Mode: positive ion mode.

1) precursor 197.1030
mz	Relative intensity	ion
55.0550	81	C4H7+ loss of C4H6N4O2
56.0502	59	C3H6N+ loss of C5H7N3O2
59.0611	68	C2H7N2+ loss of C6H6N2O2
68.0501	60	C4H6N+ loss of C4H7N3O2
70.0658	107	C4H8N+ loss of C4H5N3O2
72.0814	85	C4H10N+ loss of C4H3N3O2
74.0970	150
81.0703	74	C6H9+ loss of C2H4N4O2
83.9303	62
85.0765	84	C4H9N2+ loss of C4H4N2O2
91.0546	999
92.0581	56
93.0703	64
95.0859	81
97.0763	71	C5H9N2+ loss of C3H4N2O2
100.0761	63	C5H10NO+ loss of C3H3N3O
110.0714	143	C5H8N3+ loss of C3H5NO2
111.0915	104	C6H11N2+ loss of C2H2N2O2
112.0870	122	C5H10N3+ loss of C3H3NO2
113.0823	180	C4H9N4+ loss of C4H4O2
113.1075	56	C6H13N2+ loss of C2N2O2
113.9638	104
114.1029	80	C5H12N3+ loss of C3HNO2
115.9640	103
125.9643	58
137.0819	139	C6H9N4+ loss of C2H4O2
138.1022	108	C7H12N3+ loss of CHNO2
151.0979	62	C7H11N4+ loss of CH2O2
153.1138	65	C7H13N4+ loss of CO2
155.0935	117	C6H11N4O+ loss of C2H2O
155.1291	57
172.9777	67
179.0927	128	C8H11N4O+ loss of H2O
179.1292	58
195.1239	74
197.1032	64	C8H13N4O2+ (precursor)
Identity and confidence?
Ion C8H13N4O2+, likely [M+H]+ of C8H12N4O2; structure open. A better scan would help confirm this. Observed at 224 s.

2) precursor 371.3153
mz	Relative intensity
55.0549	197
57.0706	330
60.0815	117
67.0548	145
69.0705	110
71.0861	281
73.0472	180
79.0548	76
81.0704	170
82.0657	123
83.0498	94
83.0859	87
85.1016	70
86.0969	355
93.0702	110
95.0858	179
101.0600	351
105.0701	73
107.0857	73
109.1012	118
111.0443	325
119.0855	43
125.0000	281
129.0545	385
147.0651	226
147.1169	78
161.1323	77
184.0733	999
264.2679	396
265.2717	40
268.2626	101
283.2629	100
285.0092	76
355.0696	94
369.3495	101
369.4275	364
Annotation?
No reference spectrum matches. Formula: undetermined. By mass alone: 161.1323 C12H17+, 147.1169 C11H15+, 111.0443 C6H7O2+, 109.1012 C8H13+, 107.0857 C8H11+, 105.0701 C8H9+, 101.0600 C5H9O2+, 95.0858 C7H11+, 93.0702 C7H9+, 86.0969 C5H12N+, 85.1016 C6H13+, 83.0859 C6H11+, 83.0498 C5H7O+, 82.0657 C5H8N+, 81.0704 C6H9+, 79.0548 C6H7+, 71.0861 C5H11+, 69.0705 C5H9+, 67.0548 C5H7+, 60.0815 C3H10N+, 57.0706 C4H9+, 55.0549 C4H7+. Observed at 211 s.

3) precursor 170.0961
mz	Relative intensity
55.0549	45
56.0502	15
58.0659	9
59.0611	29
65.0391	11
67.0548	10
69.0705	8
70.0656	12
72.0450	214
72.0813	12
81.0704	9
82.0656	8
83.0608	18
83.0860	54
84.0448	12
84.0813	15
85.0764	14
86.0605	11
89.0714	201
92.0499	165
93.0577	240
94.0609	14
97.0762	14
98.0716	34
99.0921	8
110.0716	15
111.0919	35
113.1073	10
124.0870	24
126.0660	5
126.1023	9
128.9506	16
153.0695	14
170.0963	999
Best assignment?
Ion formula C12H12N+; adduct and structure open. Observed at 223 s.

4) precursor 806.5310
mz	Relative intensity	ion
60.0815	62	C3H10N+
67.0548	29
71.0735	34
79.0548	25
81.0704	28
86.0969	316	C5H12N+
91.0546	42	C7H7+
93.0703	22
95.0859	23
98.9845	36
104.1072	25
124.9999	215	C2H6O4P+
184.0732	999	C5H15NO4P+
185.0768	56
665.5130	41
What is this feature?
Ion formula probably C45H77NO9P+. Observed at 208 s.

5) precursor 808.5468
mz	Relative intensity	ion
60.0815	58	C3H10N+
71.0735	37
86.0969	339	C5H12N+
98.9845	40	H4O4P+
104.1073	26
124.9999	220	C2H6O4P+
184.0733	999	C5H15NO4P+
185.0768	51
Which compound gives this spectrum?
Ion formula probably C45H79NO9P+. Observed at 203 s.

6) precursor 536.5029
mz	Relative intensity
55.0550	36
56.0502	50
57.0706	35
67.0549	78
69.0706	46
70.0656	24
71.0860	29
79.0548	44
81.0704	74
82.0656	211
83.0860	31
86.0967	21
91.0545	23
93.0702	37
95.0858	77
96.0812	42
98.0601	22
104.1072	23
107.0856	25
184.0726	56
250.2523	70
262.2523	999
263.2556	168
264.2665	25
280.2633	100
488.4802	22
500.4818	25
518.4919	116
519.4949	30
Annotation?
Ion formula C34H66NO3+; adduct and structure open. Observed at 225 s.

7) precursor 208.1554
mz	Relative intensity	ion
56.0503	286	C3H6N+ loss of C7H12N4
59.0499	191
59.0611	143	C2H7N2+ loss of C8H11N3
70.0657	254	C4H8N+ loss of C6H10N4
73.0654	760
81.0452	168	C4H5N2+ loss of C6H13N3
83.0608	448	C4H7N2+ loss of C6H11N3
95.0607	255	C5H7N2+ loss of C5H11N3
97.0765	361	C5H9N2+ loss of C5H9N3
98.0716	162	C4H8N3+ loss of C6H10N2
109.0765	203	C6H9N2+ loss of C4H9N3
110.0716	351	C5H8N3+ loss of C5H10N2
111.0554	146
111.0919	313	C6H11N2+ loss of C4H7N3
112.0873	187	C5H10N3+ loss of C5H8N2
115.9642	999
116.9725	144
117.9597	398
122.0714	329	C6H8N3+ loss of C4H10N2
123.0916	158	C7H11N2+ loss of C3H7N3
124.0871	584	C6H10N3+ loss of C4H8N2
125.0823	171	C5H9N4+ loss of C5H9N
136.0869	233	C7H10N3+ loss of C3H8N2
137.0822	245	C6H9N4+ loss of C4H9N
138.1025	198	C7H12N3+ loss of C3H6N2
148.0867	385	C8H10N3+ loss of C2H8N2
149.0823	142	C7H9N4+ loss of C3H9N
150.0660	142
150.1021	206	C8H12N3+ loss of C2H6N2
156.9908	170
163.0979	550	C8H11N4+ loss of C2H7N
164.0816	192
165.1132	690	C8H13N4+ loss of C2H5N
166.0971	230
166.1090	383	C7H12N5+ loss of C3H6
208.1547	314	C10H18N5+ (precursor)
Which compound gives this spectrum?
Ion formula C10H18N5+; adduct and structure open. This ion alone may not settle the call. Observed at 262 s.

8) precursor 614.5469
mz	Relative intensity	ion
57.0707	42	C4H9+
67.0549	48	C5H7+
69.0703	24	C5H9+
71.0862	39	C5H11+
81.0703	107	C6H9+
91.0545	36	C7H7+
95.0858	41	C7H11+
121.1018	21	C9H13+
184.0723	28
264.2656	37	C16H35NNa+
389.9305	26
390.8371	30
440.1320	26
515.8893	23
574.0029	26
614.5479	999	C38H73NNaO3+ (precursor)
What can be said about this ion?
Tentatively the lipid Cer 38:2;O2 (C38H73NO3, [M+Na]+). This ion alone may not settle the call. Observed at 254 s.

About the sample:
Organism: Mus musculus
Acquired on: Q Exactive
Latitude and longitude as deposited: 35.19 N, 97.44 W
Extract: methanol-water (1:1)
Method: C8 column, positive mode, Q Exactive
Material: heart slices
Data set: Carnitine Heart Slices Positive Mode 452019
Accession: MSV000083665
